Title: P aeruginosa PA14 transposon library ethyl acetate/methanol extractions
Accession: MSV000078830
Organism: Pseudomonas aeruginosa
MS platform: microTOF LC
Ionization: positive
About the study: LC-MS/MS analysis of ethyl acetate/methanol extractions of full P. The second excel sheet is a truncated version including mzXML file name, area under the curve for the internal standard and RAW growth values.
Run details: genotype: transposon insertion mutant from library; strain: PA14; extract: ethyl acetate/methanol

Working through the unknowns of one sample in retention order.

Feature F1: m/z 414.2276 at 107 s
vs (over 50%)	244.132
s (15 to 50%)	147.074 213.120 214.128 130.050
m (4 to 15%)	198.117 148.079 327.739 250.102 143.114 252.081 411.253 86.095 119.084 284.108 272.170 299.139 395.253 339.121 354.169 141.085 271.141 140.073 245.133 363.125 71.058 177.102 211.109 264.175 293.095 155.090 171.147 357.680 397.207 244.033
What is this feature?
Tentative composition C24H32NO5+. This ion alone may not settle the call. Some main peaks are unassigned, so the spectrum may be mixed.

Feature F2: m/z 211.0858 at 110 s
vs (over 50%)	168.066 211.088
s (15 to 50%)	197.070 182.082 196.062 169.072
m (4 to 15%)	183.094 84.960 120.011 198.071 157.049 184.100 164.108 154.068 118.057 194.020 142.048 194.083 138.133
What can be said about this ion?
Tentative composition C13H11N2O+. This scan alone may not settle the call.

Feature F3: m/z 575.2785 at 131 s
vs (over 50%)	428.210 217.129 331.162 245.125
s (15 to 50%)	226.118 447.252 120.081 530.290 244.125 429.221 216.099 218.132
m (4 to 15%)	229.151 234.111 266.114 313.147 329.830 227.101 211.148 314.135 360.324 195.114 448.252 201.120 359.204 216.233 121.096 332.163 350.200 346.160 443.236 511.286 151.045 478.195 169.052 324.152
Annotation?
Tentative composition C27H39N6O8+. This scan alone may not settle the call.
Chance of each structure for C27H38N6O8 [M+H]+: 41% NC(=O)CCC(NC(=O)C1CCCN1C(=O)C1CCCN1C(=O)C(N)Cc1ccccc1)C(=O)NC(CO)C(=O)O; 59% none of these
Peak formulas, by exact mass: 120.081 C8H10N+; 195.114 C10H15N2O2+; 211.148 C16H19+; 216.099 C8H14N3O4+; 216.233 C13H30NO+; 217.129 C8H17N4O3+; 226.118 C10H16N3O3+; 244.125 C5H18N5O6+; 245.125 C9H17N4O4+; 266.114 C12H16N3O4+; 314.135 C13H20N3O6+; 346.160 C14H24N3O7+

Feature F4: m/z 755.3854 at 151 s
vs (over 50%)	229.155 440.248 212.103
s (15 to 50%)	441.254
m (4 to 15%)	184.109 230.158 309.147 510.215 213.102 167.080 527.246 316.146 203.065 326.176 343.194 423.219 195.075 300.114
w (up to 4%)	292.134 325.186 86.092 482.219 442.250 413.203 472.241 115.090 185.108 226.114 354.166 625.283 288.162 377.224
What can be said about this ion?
Likely formula C33H54N8O12 ([M+H]+, ion C33H55N8O12+).
Peak formulas, by exact mass: 184.109 C8H14N3O2+; 212.103 C9H14N3O3+; 213.102 C13H13N2O+; 229.155 C11H21N2O3+

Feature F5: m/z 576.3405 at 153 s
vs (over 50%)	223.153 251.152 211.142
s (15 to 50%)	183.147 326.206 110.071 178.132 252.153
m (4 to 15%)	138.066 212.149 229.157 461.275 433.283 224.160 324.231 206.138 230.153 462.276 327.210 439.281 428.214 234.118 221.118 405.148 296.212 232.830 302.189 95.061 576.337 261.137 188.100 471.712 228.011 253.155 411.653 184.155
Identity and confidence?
Tentative composition C29H46N5O7+. This ion alone may not settle the call.
Peak formulas, by exact mass: 95.061 C5H7N2+; 110.071 C5H8N3+; 138.066 C6H8N3O+; 178.132 C10H16N3+; 184.155 C8H18N5+; 212.149 C9H18N5O+; 221.118 C13H17O3+; 224.160 C8H22N3O4+; 228.011 C8H6NO7+; 230.153 C15H20NO+; 234.118 C7H16N5O4+; 461.275 C24H37N4O5+; 576.337 C29H46N5O7+ (precursor)

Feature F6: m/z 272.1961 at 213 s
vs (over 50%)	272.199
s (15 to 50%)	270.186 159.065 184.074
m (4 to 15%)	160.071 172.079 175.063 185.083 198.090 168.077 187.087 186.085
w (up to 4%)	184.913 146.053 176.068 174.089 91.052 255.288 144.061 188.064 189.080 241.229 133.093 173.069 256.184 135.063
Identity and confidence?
Reads as magnesium adduct ion (MgC13H27N3Na+). This scan alone may not settle the call.

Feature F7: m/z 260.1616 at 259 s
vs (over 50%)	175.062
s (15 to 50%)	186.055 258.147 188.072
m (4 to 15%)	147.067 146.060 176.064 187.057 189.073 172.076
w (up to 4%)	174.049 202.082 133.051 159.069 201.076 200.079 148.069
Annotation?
Likely formula C16H21NO2 ([M+H]+, ion C16H22NO2+).
Chance of each structure for C16H21NO2 [M+H]+: 25% 2-heptyl-3-hydroxy-4(1H)-Quinolone, CCCCCCCc1nc2ccccc2c(O)c1O; 75% none of these
Peak formulas, by exact mass: 146.060 C9H8NO+; 172.076 C11H10NO+; 188.072 C11H10NO2+

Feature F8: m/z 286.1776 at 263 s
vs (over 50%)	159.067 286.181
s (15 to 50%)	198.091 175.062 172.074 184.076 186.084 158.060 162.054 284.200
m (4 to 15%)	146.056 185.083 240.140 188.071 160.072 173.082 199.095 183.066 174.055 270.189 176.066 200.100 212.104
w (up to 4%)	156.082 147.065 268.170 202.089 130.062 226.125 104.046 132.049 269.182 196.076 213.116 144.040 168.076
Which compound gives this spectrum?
Tentatively 1-hydroxy-2-(non-1-en-1-yl)quinolin-4-one, CCCCCCCC=Cc1cc(=O)c2ccccc2n1O (C18H23NO2, [M+H]+). Likely class: Quinolines and derivatives.
Chance of each structure for C18H23NO2 [M+H]+: 57% 1-hydroxy-2-(non-1-en-1-yl)quinolin-4-one, CCCCCCCC=Cc1cc(=O)c2ccccc2n1O; 13% CCCCCC=CCc1c(C)c(O)c2ccccc2[n+]1[O-]; 30% none of these
Peak formulas, by exact mass: 158.060 C10H8NO+; 162.054 C9H8NO2+; 172.074 C11H10NO+; 174.055 C10H8NO2+; 184.076 C12H10NO+; 188.071 C11H10NO2+; 198.091 C13H12NO+; 240.140 C16H18NO+; 286.181 C18H24NO2+ (precursor)

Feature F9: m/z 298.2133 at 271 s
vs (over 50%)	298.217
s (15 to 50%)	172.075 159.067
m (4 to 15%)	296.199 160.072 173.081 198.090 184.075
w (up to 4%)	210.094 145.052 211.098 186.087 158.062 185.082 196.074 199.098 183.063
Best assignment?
[M+H]+ of C20H27NO; a weak lead is CCCCCCCCC=CCc1cc(=O)c2ccccc2[nH]1 or something close to it. Likely class: Quinolines and derivatives.
Chance of each structure for C20H27NO [M+H]+: 52% CCCCCCCCC=CCc1cc(=O)c2ccccc2[nH]1; 6% 2-[(E)-dec-1-enyl]-1-methylquinolin-4-one, CCCCCCCCC=Cc1cc(=O)c2ccccc2n1C; 4% 2-octyl-1-prop-1-enylquinolin-4-one, CC=Cn1c(CCCCCCCC)cc(=O)c2ccccc21; 38% none of these
Peak formulas, by exact mass: 172.075 C11H10NO+; 184.075 C12H10NO+; 198.090 C13H12NO+; 298.217 C20H28NO+ (precursor)

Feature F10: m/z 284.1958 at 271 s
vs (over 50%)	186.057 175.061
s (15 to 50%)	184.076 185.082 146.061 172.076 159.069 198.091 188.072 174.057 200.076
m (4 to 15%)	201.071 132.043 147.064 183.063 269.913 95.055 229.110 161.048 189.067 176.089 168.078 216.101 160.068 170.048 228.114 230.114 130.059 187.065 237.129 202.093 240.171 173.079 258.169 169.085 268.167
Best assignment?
Reads as calcium adduct ion (CaC13H30N3O+).

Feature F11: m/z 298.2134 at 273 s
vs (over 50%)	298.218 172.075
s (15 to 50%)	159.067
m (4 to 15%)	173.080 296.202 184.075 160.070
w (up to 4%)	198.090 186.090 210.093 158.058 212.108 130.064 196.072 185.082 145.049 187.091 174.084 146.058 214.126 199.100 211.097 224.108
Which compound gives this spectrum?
[M+H]+ of C20H27NO; a weak lead is CCCCCCCCC=CCc1cc(=O)c2ccccc2[nH]1 or something close to it.
Chance of each structure for C20H27NO [M+H]+: 52% CCCCCCCCC=CCc1cc(=O)c2ccccc2[nH]1; 6% 2-[(E)-dec-1-enyl]-1-methylquinolin-4-one, CCCCCCCCC=Cc1cc(=O)c2ccccc2n1C; 4% 2-octyl-1-prop-1-enylquinolin-4-one, CC=Cn1c(CCCCCCCC)cc(=O)c2ccccc21; 38% none of these
Peak formulas, by exact mass: 172.075 C11H10NO+; 184.075 C12H10NO+; 186.090 C12H12NO+; 198.090 C13H12NO+; 212.108 C14H14NO+; 298.218 C20H28NO+ (precursor)

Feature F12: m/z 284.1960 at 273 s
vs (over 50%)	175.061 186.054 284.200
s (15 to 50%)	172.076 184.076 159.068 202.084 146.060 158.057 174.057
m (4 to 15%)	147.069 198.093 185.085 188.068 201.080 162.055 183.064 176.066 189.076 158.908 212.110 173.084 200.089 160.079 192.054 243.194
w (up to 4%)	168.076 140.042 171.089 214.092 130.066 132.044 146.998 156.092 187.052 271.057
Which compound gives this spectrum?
Reads as calcium adduct ion (CaC13H30N3O+).

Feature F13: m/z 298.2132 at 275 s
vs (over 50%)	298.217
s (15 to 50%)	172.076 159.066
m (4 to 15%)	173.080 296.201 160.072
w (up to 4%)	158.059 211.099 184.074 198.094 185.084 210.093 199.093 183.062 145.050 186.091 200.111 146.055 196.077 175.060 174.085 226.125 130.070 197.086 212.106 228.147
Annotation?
[M+H]+ of C20H27NO; a weak lead is CCCCCCCCC=CCc1cc(=O)c2ccccc2[nH]1 or something close to it.
Chance of each structure for C20H27NO [M+H]+: 51% CCCCCCCCC=CCc1cc(=O)c2ccccc2[nH]1; 6% 2-[(E)-dec-1-enyl]-1-methylquinolin-4-one, CCCCCCCCC=Cc1cc(=O)c2ccccc2n1C; 4% 2-octyl-1-prop-1-enylquinolin-4-one, CC=Cn1c(CCCCCCCC)cc(=O)c2ccccc21; 39% none of these
Peak formulas, by exact mass: 158.059 C10H8NO+; 172.076 C11H10NO+; 184.074 C12H10NO+; 198.094 C13H12NO+; 298.217 C20H28NO+ (precursor)

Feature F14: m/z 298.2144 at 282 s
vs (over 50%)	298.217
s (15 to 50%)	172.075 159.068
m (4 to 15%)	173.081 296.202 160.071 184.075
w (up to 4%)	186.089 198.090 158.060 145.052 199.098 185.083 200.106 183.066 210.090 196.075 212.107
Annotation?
[M+H]+ of C20H27NO; a weak lead is CCCCCCCCC=CCc1cc(=O)c2ccccc2[nH]1 or something close to it. Likely class: Quinolines and derivatives.
Chance of each structure for C20H27NO [M+H]+: 53% CCCCCCCCC=CCc1cc(=O)c2ccccc2[nH]1; 6% 2-[(E)-dec-1-enyl]-1-methylquinolin-4-one, CCCCCCCCC=Cc1cc(=O)c2ccccc2n1C; 4% 2-octyl-1-prop-1-enylquinolin-4-one, CC=Cn1c(CCCCCCCC)cc(=O)c2ccccc21; 37% none of these
Peak formulas, by exact mass: 158.060 C10H8NO+; 172.075 C11H10NO+; 184.075 C12H10NO+; 186.089 C12H12NO+; 198.090 C13H12NO+; 298.217 C20H28NO+ (precursor)

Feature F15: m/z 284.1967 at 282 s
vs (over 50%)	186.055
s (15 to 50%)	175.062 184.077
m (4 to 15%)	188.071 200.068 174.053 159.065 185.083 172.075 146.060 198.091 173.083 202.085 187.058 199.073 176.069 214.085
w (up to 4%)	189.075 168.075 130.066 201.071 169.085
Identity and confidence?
Reads as calcium adduct ion (CaC13H30N3O+).

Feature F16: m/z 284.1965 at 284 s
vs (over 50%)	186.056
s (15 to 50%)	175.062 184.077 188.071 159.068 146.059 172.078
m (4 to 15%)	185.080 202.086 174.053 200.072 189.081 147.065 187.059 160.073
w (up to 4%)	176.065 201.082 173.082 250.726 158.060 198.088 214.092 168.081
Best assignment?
Reads as calcium adduct ion (CaC13H30N3O+).
